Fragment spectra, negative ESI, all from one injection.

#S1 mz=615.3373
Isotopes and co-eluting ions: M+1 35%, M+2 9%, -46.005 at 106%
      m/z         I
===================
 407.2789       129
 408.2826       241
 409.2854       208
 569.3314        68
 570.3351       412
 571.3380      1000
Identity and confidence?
Tentative composition C31H51O12-. This ion alone may not settle the call. Much of the strong signal is not assigned to this ion. Retention 4.2 min. Energy setting: 30.

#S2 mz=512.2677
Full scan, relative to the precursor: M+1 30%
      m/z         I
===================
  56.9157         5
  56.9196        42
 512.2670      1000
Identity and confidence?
Tentative composition C26H42NO7S-. This ion alone may not settle the call. Retention 4.2 min. Energy setting: 30.

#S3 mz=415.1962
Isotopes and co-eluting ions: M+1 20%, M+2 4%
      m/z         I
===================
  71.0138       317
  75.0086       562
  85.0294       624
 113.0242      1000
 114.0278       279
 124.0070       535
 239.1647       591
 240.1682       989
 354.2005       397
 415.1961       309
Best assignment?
Mass differences fit C6H8O6 to 239.1647. Ion C20H31O9-, likely [M-H]- of C20H32O9; structure open. Confidence 0.89. Retention 4.2 min. Energy setting: 30.

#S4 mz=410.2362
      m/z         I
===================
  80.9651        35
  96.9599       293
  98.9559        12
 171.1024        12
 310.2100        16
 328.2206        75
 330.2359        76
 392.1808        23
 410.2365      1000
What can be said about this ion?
Ranked ion formulas (unconfirmed): C22H36NO4S- (score 0.43, explains 45%). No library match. The spectrum may be mixed. Retention 4.2 min. Energy setting: 30.

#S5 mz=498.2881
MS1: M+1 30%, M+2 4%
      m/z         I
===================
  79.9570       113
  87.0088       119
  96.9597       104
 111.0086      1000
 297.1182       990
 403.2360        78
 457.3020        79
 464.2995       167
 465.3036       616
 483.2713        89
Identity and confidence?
Mass differences fit H2S to 464.2995. Tentative composition C26H44NO6S-. Retention 4.3 min. Energy setting: 30.

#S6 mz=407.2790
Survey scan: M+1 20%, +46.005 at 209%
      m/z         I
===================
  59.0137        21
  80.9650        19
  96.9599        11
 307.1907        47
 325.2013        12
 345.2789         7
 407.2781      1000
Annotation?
Fragments: 345.2789 C23H37O2-, 325.2013 C18H29O5-, 307.1907 C18H27O4-, 59.0137 C2H3O2-. Tentative composition C24H39O5-. Confidence 0.78. Retention 4.3 min. Energy setting: 30.

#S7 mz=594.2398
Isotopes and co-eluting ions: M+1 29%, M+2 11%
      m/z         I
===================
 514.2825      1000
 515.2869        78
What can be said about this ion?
Mass differences fit SO3 to 514.2825. Ion C26H44NO10S2-, likely [M-H]- of C26H45NO10S2; structure open. Likely class: Steroids and steroid derivatives. Confidence 0.89. Retention 4.3 min. Energy setting: 30.
Possible structures for C26H45NO10S2 [M-H]- (probability): CC(CCC(=O)NCCS(=O)(=O)O)C1CCC2C3C(OS(=O)(=O)O)CC4CC(O)CCC4(C)C3CC(O)C12C 12% | CC(CCC(=O)NCCS(=O)(=O)O)C1CCC2C3C(OS(=O)(=O)O)C(O)C4CC(O)CCC4(C)C3CCC12C 10% | 3-Sulfocholyltaurine, CC(CCC(=O)NCCS(=O)(=O)O)C1CCC2C3C(O)CC4CC(OS(=O)(=O)O)CCC4(C)C3CC(O)C12C 10% | not listed 68%

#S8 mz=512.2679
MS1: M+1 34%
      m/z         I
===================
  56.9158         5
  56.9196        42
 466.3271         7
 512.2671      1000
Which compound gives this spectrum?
Tentative composition C26H42NO7S-. This ion alone may not settle the call. Retention 4.3 min. Energy setting: 30.

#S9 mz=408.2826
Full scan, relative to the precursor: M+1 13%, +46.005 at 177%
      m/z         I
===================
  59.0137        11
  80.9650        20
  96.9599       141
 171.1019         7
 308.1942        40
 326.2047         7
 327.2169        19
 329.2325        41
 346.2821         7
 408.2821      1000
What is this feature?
The ion is C24H39O5-. The selected precursor is its M+1 isotope peak. Retention 4.3 min. Energy setting: 30.

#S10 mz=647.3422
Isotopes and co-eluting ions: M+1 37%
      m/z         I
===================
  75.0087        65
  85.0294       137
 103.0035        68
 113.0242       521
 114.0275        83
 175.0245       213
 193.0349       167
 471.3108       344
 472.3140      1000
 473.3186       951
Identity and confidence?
Mass differences fit C6H8O6 to 471.3108. The ion is C35H51O11-. Much of the strong signal is not assigned to this ion. Retention 4.3 min. Energy setting: 30.

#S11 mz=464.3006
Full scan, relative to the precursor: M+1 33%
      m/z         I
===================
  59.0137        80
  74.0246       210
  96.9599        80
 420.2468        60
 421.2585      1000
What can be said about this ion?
Tentatively glycocholic acid, CC(CCC(=O)NCC(=O)O)C1CCC2C3C(O)CC4CC(O)CCC4(C)C3CC(O)C12C or a related isomer (C26H43NO6, [M-H]-). Confidence 0.64. Retention 4.3 min. Energy setting: 30.

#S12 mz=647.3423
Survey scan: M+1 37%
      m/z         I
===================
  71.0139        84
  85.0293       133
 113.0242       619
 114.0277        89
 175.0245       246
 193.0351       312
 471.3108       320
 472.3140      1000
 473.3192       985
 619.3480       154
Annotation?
Mass differences fit CO to 619.3480, C6H8O6 to 471.3108. Ion C35H51O11-, likely [M-H]- of C35H52O11; structure open. Much of the strong signal is not assigned to this ion. Retention 4.3 min. Energy setting: 30.

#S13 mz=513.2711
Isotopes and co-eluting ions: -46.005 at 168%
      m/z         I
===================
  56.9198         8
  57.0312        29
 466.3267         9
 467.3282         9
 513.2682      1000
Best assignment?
Tentative composition C26H41O10-. This ion alone may not settle the call. Retention 4.3 min. Energy setting: 30.

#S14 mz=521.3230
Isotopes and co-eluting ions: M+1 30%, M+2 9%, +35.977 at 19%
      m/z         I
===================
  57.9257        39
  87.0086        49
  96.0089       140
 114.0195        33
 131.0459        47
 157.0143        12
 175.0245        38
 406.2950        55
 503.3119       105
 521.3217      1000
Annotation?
Mass differences fit H2O to 503.3119. [M-H]- of C28H46N2O7; probably Asn-CA, CC(CCC(=O)NC(CC(N)=O)C(=O)O)C1CCC2C3C(O)CC4CC(O)CCC4(C)C3CC(O)C12C or a near isomer. Likely class: Steroids and steroid derivatives. Confidence 0.80. Retention 4.3 min. Energy setting: 30.

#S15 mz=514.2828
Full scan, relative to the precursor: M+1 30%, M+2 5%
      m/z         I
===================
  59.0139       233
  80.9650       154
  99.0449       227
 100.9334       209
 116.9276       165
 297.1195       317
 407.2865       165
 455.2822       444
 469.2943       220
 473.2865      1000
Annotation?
Tentative composition C26H44NO7S-. May be an in-source fragment. Much of the strong signal is not assigned to this ion. Retention 4.3 min. Energy setting: 30.

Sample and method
Organism: Mus musculus
Acquired on: Thermo Orbitrap Exploris 120
Treatment: sodium fluoride (gavage)
Dose: 24 mg/kg
Material: ileal contents
Time: 8 weeks
Strain: C57BL/6J
Extract: 80% methanol-water
Project: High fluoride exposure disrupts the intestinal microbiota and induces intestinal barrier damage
